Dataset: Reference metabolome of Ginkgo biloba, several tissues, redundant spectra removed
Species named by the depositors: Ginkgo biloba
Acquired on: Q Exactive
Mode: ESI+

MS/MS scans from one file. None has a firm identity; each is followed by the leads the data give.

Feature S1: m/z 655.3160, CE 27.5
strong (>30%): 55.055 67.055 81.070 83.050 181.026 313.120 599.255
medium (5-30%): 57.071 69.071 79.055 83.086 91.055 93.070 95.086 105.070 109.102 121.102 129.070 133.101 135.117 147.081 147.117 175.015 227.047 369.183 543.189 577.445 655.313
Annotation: Tentative composition C33H53O9P2+. (p = 0.66).
Ranked candidates for C33H52O9P2 [M+H]+: 0.13 CC(C)(C)c1ccc(OP(=O)(O)OCC2(CO)COP(=O)(Oc3ccc(C(C)(C)C)cc3C(C)(C)C)OC2)c(C(C)(C)C)c1 (in silico); 0.87 other
Peak formulas, by exact mass: 55.055 = C4H7+; 57.071 = C4H9+; 67.055 = C5H7+; 69.071 = C5H9+; 79.055 = C6H7+; 81.070 = C6H9+; 83.050 = C5H7O+; 83.086 = C6H11+; 91.055 = C7H7+; 93.070 = C7H9+; 95.086 = C7H11+; 105.070 = C8H9+; 109.102 = C8H13+; 121.102 = C9H13+; 129.070 = C10H9+; 133.101 = C10H13+; 135.117 = C10H15+; 147.081 = C10H11O+; 147.117 = C11H15+; 175.015 = C6H8O4P+; 181.026 = C5H10O5P+; 227.047 = C10H12O4P+; 313.120 = C15H22O5P+; 369.183 = C19H30O5P+; 599.255 = C29H45O9P2+; 655.313 = precursor

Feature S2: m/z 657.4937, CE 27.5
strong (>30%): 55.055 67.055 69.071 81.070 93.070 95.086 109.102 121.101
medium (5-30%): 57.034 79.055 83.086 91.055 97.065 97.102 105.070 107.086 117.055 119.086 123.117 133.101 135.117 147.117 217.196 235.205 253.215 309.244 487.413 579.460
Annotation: Small ions: 147.117 C11H15+, 135.117 C10H15+, 133.101 C10H13+, 123.117 C9H15+, 121.101 C9H13+, 119.086 C9H11+, 117.055 C5H9O3+, 109.102 C8H13+, 107.086 C8H11+, 105.070 C8H9+, 97.102 C7H13+, 97.065 C6H9O+, 95.086 C7H11+, 93.070 C7H9+, 91.055 C7H7+, 81.070 C6H9+, 79.055 C6H7+. No formula scored well. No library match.

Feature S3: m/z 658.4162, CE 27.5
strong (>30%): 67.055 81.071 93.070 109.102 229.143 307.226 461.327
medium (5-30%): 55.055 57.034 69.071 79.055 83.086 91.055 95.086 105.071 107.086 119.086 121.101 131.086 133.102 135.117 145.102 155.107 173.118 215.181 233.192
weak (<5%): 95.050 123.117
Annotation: Ion C34H60NO11+, likely [M+NH4]+ of C34H56O11; structure open. (p = 0.84).
Peak formulas, by exact mass: 55.055 = C4H7+; 57.034 = C3H5O+; 67.055 = C5H7+; 69.071 = C5H9+; 79.055 = C6H7+; 81.071 = C6H9+; 83.086 = C6H11+; 91.055 = C7H7+; 93.070 = C7H9+; 95.050 = C6H7O+; 95.086 = C7H11+; 105.071 = C8H9+; 107.086 = C8H11+; 109.102 = C8H13+; 119.086 = C9H11+; 121.101 = C9H13+; 123.117 = C9H15+; 131.086 = C10H11+; 133.102 = C10H13+; 135.117 = C10H15+; 145.102 = C11H13+; 155.107 = C9H15O2+; 173.118 = C9H17O3+; 229.143 = C12H21O4+; 307.226 = C19H31O3+; 461.327 = C28H45O5+

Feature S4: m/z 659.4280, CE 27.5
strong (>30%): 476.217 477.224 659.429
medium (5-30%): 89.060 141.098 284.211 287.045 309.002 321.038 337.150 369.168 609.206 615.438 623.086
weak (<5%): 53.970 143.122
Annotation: Tentative composition C40H60NaO6+. (p = 0.53).
Peak formulas, by exact mass: 321.038 = C16H10NaO6+; 369.168 = C20H26NaO5+; 476.217 = C27H33NaO6+•; 477.224 = C27H34NaO6+; 615.438 = C39H60NaO4+; 659.429 = precursor

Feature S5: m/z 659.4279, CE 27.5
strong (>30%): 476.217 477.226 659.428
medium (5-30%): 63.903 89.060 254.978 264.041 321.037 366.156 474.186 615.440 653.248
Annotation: Tentative composition C40H60NaO6+. (p = 0.53).
Peak formulas, by exact mass: 321.037 = C16H10NaO6+; 476.217 = C27H33NaO6+•; 477.226 = C27H34NaO6+; 615.440 = C39H60NaO4+; 659.428 = precursor

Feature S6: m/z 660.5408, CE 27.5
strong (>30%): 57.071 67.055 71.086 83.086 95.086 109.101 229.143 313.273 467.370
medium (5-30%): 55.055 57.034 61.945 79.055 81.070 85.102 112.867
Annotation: [M+NH4]+ of C37H70O8; a weak lead is CCCCCCCCCCCCCC(=O)OCC(COC(=O)CCCOCCO)OC(=O)CCCCCCCCCCCCC or something close to it. (p = 0.52).
Peak formulas, by exact mass: 55.055 = C4H7+; 57.034 = C3H5O+; 57.071 = C4H9+; 67.055 = C5H7+; 71.086 = C5H11+; 79.055 = C6H7+; 81.070 = C6H9+; 83.086 = C6H11+; 85.102 = C6H13+; 95.086 = C7H11+; 109.101 = C8H13+; 229.143 = C12H21O4+; 313.273 = C19H37O3+

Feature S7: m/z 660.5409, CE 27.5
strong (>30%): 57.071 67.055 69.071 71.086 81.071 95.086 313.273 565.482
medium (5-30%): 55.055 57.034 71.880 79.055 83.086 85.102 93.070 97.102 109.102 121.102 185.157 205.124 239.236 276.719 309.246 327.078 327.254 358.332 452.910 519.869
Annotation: Tentative composition C37H74NO8+.
Peak formulas, by exact mass: 55.055 = C4H7+; 57.034 = C3H5O+; 57.071 = C4H9+; 67.055 = C5H7+; 69.071 = C5H9+; 71.086 = C5H11+; 79.055 = C6H7+; 81.071 = C6H9+; 83.086 = C6H11+; 85.102 = C6H13+; 93.070 = C7H9+; 95.086 = C7H11+; 97.102 = C7H13+; 109.102 = C8H13+; 121.102 = C9H13+; 239.236 = C16H31O+; 309.246 = C22H31N+•; 313.273 = C19H37O3+; 327.254 = C19H35O4+; 358.332 = C21H44NO3+; 565.482 = C35H65O5+

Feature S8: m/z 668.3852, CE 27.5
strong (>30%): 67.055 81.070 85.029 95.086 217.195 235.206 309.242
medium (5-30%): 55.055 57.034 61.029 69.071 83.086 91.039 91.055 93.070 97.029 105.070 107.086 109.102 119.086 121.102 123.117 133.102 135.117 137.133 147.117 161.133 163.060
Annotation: Tentative composition C31H58NO14+.
Peak formulas, by exact mass: 55.055 = C4H7+; 57.034 = C3H5O+; 61.029 = C2H5O2+; 67.055 = C5H7+; 69.071 = C5H9+; 81.070 = C6H9+; 83.086 = C6H11+; 85.029 = C4H5O2+; 91.039 = C3H7O3+; 91.055 = C7H7+; 93.070 = C7H9+; 95.086 = C7H11+; 97.029 = C5H5O2+; 105.070 = C8H9+; 107.086 = C8H11+; 109.102 = C8H13+; 119.086 = C9H11+; 121.102 = C9H13+; 123.117 = C9H15+; 133.102 = C10H13+; 135.117 = C10H15+; 137.133 = C10H17+; 147.117 = C11H15+; 161.133 = C12H17+; 163.060 = C6H11O5+; 217.195 = C16H25+; 235.206 = C16H27O+; 309.242 = C19H33O3+

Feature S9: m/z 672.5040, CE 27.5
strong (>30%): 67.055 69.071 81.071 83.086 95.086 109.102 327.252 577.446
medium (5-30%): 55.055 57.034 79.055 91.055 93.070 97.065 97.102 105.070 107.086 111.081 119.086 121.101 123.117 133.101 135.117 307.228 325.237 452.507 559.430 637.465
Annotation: Ion C37H70NO9+, likely [M+NH4]+ of C37H66O9; structure open. (p = 0.80).
Peak formulas, by exact mass: 55.055 = C4H7+; 57.034 = C3H5O+; 67.055 = C5H7+; 69.071 = C5H9+; 79.055 = C6H7+; 81.071 = C6H9+; 83.086 = C6H11+; 91.055 = C7H7+; 93.070 = C7H9+; 95.086 = C7H11+; 97.065 = C6H9O+; 97.102 = C7H13+; 105.070 = C8H9+; 107.086 = C8H11+; 109.102 = C8H13+; 111.081 = C7H11O+; 119.086 = C9H11+; 121.101 = C9H13+; 123.117 = C9H15+; 133.101 = C10H13+; 135.117 = C10H15+; 307.228 = C19H31O3+; 325.237 = C19H33O4+; 577.446 = C35H61O6+

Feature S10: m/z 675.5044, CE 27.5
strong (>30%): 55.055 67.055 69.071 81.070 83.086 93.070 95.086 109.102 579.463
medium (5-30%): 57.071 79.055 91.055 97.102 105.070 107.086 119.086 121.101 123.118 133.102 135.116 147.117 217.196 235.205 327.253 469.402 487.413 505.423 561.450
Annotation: Small ions: 147.117 C11H15+, 133.102 C10H13+, 123.118 C9H15+, 121.101 C9H13+, 119.086 C9H11+, 109.102 C8H13+, 107.086 C8H11+, 105.070 C8H9+, 97.102 C7H13+, 95.086 C7H11+, 93.070 C7H9+, 91.055 C7H7+, 83.086 C6H11+, 81.070 C6H9+, 79.055 C6H7+. No formula scored well. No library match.

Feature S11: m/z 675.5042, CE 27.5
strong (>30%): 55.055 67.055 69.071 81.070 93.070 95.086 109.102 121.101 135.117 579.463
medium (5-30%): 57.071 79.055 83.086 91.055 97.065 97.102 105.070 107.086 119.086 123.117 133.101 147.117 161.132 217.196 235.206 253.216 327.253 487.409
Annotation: Small ions: 147.117 C11H15+, 135.117 C10H15+, 133.101 C10H13+, 123.117 C9H15+, 121.101 C9H13+, 119.086 C9H11+, 109.102 C8H13+, 107.086 C8H11+, 105.070 C8H9+, 97.102 C7H13+, 97.065 C6H9O+, 95.086 C7H11+, 93.070 C7H9+, 91.055 C7H7+, 83.086 C6H11+, 81.070 C6H9+, 79.055 C6H7+. No formula scored well. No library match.

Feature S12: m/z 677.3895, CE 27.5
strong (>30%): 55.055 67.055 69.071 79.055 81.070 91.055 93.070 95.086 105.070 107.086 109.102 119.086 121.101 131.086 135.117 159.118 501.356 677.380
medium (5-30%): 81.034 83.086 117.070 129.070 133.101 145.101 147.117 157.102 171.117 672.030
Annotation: Tentative composition C37H57O11+. (p = 0.77).
Peak formulas, by exact mass: 55.055 = C4H7+; 67.055 = C5H7+; 69.071 = C5H9+; 79.055 = C6H7+; 81.034 = C5H5O+; 81.070 = C6H9+; 83.086 = C6H11+; 91.055 = C7H7+; 93.070 = C7H9+; 95.086 = C7H11+; 105.070 = C8H9+; 107.086 = C8H11+; 109.102 = C8H13+; 117.070 = C9H9+; 119.086 = C9H11+; 121.101 = C9H13+; 129.070 = C10H9+; 131.086 = C10H11+; 133.101 = C10H13+; 135.117 = C10H15+; 145.101 = C11H13+; 147.117 = C11H15+; 157.102 = C12H13+; 159.118 = C12H15+; 171.117 = C13H15+; 501.356 = C31H49O5+

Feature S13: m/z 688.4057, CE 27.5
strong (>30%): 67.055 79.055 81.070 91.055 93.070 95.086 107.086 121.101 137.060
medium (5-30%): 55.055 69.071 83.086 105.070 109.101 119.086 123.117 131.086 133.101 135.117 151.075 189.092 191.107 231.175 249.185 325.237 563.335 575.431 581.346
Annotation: Tentative composition C38H58NO10+. (p = 0.59).
Peak formulas, by exact mass: 55.055 = C4H7+; 67.055 = C5H7+; 69.071 = C5H9+; 79.055 = C6H7+; 81.070 = C6H9+; 83.086 = C6H11+; 91.055 = C7H7+; 93.070 = C7H9+; 95.086 = C7H11+; 105.070 = C8H9+; 107.086 = C8H11+; 109.101 = C8H13+; 119.086 = C9H11+; 121.101 = C9H13+; 123.117 = C9H15+; 131.086 = C10H11+; 133.101 = C10H13+; 135.117 = C10H15+; 137.060 = C8H9O2+; 151.075 = C9H11O2+; 189.092 = C12H13O2+; 191.107 = C12H15O2+; 231.175 = C16H23O+; 249.185 = C16H25O2+; 325.237 = C19H33O4+

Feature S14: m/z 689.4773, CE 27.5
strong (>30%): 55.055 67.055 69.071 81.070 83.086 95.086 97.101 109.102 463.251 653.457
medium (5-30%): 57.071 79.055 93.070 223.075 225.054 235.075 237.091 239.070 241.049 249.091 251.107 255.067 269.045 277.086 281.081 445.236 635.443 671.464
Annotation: Tentative composition C44H65O6+. (p = 0.75).
Peak formulas, by exact mass: 55.055 = C4H7+; 57.071 = C4H9+; 67.055 = C5H7+; 69.071 = C5H9+; 79.055 = C6H7+; 81.070 = C6H9+; 83.086 = C6H11+; 93.070 = C7H9+; 95.086 = C7H11+; 97.101 = C7H13+; 109.102 = C8H13+; 223.075 = C15H11O2+; 225.054 = C14H9O3+; 235.075 = C16H11O2+; 237.091 = C16H13O2+; 239.070 = C15H11O3+; 241.049 = C14H9O4+; 249.091 = C17H13O2+; 251.107 = C17H15O2+; 269.045 = C15H9O5+; 277.086 = C18H13O3+; 281.081 = C17H13O4+; 445.236 = C29H33O4+; 653.457 = C44H61O4+

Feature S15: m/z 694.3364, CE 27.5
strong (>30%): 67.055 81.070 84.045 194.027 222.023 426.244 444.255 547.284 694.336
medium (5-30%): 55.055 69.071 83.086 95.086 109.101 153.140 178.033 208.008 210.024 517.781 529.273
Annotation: Small ions: 109.101 C8H13+, 95.086 C7H11+, 84.045 C4H6NO+, 83.086 C6H11+, 81.070 C6H9+, 67.055 C5H7+. No formula scored well. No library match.

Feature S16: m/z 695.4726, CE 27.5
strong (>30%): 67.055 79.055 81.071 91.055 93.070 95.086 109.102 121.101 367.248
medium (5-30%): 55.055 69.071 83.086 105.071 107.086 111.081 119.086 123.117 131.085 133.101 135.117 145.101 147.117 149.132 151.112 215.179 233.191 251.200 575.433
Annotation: Tentative composition C39H67O10+. (p = 0.63).
Peak formulas, by exact mass: 55.055 = C4H7+; 67.055 = C5H7+; 69.071 = C5H9+; 79.055 = C6H7+; 81.071 = C6H9+; 83.086 = C6H11+; 91.055 = C7H7+; 93.070 = C7H9+; 95.086 = C7H11+; 105.071 = C8H9+; 107.086 = C8H11+; 109.102 = C8H13+; 111.081 = C7H11O+; 119.086 = C9H11+; 121.101 = C9H13+; 123.117 = C9H15+; 131.085 = C10H11+; 133.101 = C10H13+; 135.117 = C10H15+; 145.101 = C11H13+; 147.117 = C11H15+; 149.132 = C11H17+; 151.112 = C10H15O+; 215.179 = C16H23+; 251.200 = C16H27O2+; 367.248 = C21H35O5+; 575.433 = C35H59O6+

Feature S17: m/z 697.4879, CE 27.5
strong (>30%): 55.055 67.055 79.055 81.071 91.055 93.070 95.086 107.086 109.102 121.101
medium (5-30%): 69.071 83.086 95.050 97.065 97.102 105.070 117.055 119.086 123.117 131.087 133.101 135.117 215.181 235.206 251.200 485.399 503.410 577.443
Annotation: Tentative composition C39H69O10+. (p = 0.63).
Peak formulas, by exact mass: 55.055 = C4H7+; 67.055 = C5H7+; 69.071 = C5H9+; 79.055 = C6H7+; 81.071 = C6H9+; 83.086 = C6H11+; 91.055 = C7H7+; 93.070 = C7H9+; 95.050 = C6H7O+; 95.086 = C7H11+; 97.065 = C6H9O+; 97.102 = C7H13+; 105.070 = C8H9+; 107.086 = C8H11+; 109.102 = C8H13+; 117.055 = C5H9O3+; 119.086 = C9H11+; 121.101 = C9H13+; 123.117 = C9H15+; 133.101 = C10H13+; 135.117 = C10H15+; 215.181 = C16H23+; 235.206 = C16H27O+; 485.399 = C32H53O3+; 503.410 = C32H55O4+

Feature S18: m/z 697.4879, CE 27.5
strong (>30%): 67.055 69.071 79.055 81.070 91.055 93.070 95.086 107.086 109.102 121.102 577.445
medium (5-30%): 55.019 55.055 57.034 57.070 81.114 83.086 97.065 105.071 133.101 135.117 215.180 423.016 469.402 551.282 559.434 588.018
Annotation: Tentative composition C39H69O10+. (p = 0.63).
Peak formulas, by exact mass: 55.019 = C3H3O+; 55.055 = C4H7+; 57.034 = C3H5O+; 57.070 = C4H9+; 67.055 = C5H7+; 69.071 = C5H9+; 79.055 = C6H7+; 81.070 = C6H9+; 83.086 = C6H11+; 91.055 = C7H7+; 93.070 = C7H9+; 95.086 = C7H11+; 97.065 = C6H9O+; 105.071 = C8H9+; 107.086 = C8H11+; 109.102 = C8H13+; 121.102 = C9H13+; 133.101 = C10H13+; 135.117 = C10H15+; 215.180 = C16H23+; 577.445 = C35H61O6+

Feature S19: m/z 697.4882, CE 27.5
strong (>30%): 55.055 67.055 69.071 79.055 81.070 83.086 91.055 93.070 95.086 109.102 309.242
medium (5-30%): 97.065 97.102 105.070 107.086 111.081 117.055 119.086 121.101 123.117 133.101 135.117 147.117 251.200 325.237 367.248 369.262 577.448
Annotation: Tentative composition C39H69O10+. (p = 0.63).
Peak formulas, by exact mass: 55.055 = C4H7+; 67.055 = C5H7+; 69.071 = C5H9+; 79.055 = C6H7+; 81.070 = C6H9+; 83.086 = C6H11+; 91.055 = C7H7+; 93.070 = C7H9+; 95.086 = C7H11+; 97.065 = C6H9O+; 97.102 = C7H13+; 105.070 = C8H9+; 107.086 = C8H11+; 109.102 = C8H13+; 111.081 = C7H11O+; 117.055 = C5H9O3+; 119.086 = C9H11+; 121.101 = C9H13+; 123.117 = C9H15+; 133.101 = C10H13+; 135.117 = C10H15+; 147.117 = C11H15+; 251.200 = C16H27O2+; 309.242 = C19H33O3+; 367.248 = C21H35O5+; 577.448 = C35H61O6+
